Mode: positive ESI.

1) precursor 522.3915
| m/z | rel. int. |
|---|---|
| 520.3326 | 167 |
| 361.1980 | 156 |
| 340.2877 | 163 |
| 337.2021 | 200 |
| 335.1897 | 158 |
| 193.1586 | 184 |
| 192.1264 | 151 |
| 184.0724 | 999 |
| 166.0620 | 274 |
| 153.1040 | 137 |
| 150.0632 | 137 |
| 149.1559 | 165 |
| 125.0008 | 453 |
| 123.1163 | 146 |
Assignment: Best ion formula, uncertain: C27H57NO6P+. It comes off at 5.8 min.

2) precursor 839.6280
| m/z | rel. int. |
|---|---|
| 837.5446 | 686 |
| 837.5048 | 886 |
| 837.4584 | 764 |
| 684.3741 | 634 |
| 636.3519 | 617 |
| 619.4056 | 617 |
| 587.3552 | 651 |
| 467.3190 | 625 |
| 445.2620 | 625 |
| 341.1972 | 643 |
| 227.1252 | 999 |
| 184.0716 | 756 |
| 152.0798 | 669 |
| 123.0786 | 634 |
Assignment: Best ion formula, uncertain: C47H88N2O8P+. It comes off at 6.2 min.

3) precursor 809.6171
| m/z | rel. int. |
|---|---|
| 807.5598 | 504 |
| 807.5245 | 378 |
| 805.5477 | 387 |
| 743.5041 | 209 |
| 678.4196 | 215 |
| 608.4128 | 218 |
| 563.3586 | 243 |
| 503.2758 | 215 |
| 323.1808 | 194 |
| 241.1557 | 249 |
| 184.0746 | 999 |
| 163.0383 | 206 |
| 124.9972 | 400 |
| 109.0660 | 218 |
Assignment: Best ion formula, uncertain: C46H86N2O7P+. It comes off at 6.7 min.

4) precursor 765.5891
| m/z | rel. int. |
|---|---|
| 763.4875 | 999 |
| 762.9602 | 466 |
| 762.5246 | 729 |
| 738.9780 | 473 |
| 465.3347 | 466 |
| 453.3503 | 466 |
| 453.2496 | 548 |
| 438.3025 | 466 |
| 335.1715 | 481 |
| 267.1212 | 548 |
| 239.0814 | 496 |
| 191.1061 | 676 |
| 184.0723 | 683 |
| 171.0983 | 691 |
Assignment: Best ion formula, uncertain: C44H82N2O6P+. It comes off at 6.8 min.

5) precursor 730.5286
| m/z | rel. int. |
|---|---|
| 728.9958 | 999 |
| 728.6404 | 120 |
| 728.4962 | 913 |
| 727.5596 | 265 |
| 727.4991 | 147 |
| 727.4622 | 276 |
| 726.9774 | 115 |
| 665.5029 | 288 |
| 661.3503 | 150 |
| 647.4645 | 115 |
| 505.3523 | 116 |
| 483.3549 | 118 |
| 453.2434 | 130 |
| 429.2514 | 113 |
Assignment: Best ion formula, uncertain: C44H68N5O4+. It comes off at 7.6 min.

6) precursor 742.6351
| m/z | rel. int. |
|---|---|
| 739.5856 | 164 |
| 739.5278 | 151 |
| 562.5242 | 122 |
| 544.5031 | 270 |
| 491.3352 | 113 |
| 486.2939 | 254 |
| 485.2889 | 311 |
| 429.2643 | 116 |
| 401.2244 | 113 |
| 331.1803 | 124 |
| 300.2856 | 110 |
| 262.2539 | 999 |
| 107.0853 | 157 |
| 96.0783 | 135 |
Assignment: Best ion formula, uncertain: C47H84NO5+. It comes off at 8.7 min.

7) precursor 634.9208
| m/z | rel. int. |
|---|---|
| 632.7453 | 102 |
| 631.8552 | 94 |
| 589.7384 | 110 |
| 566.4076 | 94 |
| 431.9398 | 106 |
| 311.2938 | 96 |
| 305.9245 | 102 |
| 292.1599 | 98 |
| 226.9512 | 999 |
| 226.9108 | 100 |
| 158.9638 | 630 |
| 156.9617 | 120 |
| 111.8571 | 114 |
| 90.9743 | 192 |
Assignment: Likely inorganic or metal-containing ion. Confidence 0.65. It comes off at 9.5 min.

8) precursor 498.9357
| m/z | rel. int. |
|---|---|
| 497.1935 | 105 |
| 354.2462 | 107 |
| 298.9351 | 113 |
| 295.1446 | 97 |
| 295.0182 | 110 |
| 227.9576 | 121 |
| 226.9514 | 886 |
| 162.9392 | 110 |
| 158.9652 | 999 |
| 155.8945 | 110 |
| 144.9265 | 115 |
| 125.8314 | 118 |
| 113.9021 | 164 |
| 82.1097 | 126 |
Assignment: Likely inorganic or metal-containing ion. Confidence 0.65. It comes off at 9.6 min.

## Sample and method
Source given for the study: LapTop
Mass spectrometer: maXis
Study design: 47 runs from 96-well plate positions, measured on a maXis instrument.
Title: LapTop v2
Accession: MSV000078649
